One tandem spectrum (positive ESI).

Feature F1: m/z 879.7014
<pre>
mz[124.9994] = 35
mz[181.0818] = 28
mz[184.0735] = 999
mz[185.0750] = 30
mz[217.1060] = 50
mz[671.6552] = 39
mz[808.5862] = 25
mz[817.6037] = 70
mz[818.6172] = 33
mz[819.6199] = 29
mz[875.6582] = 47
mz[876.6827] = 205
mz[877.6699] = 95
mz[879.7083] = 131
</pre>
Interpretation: Probably PC O-44:5, C52H96NO7P, as [M+H]+. What was isolated is the M+1 isotope of that ion. Confidence 0.78. RT = 784 s

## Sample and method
Organism or sample type: Homo sapiens
Instrument: maXis
Study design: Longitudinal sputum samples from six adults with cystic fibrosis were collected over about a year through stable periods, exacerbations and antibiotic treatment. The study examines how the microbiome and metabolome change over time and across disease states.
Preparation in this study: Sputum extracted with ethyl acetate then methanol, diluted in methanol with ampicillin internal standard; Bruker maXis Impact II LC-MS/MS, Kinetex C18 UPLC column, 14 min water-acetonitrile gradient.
Clinical group: cystic fibrosis
Extract: ethyl acetate and methanol
Material: sputum
Method: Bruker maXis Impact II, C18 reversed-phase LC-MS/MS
Data set: Longitudinal CF Sputum Samples
Keywords: Cystic Fibrosis
MassIVE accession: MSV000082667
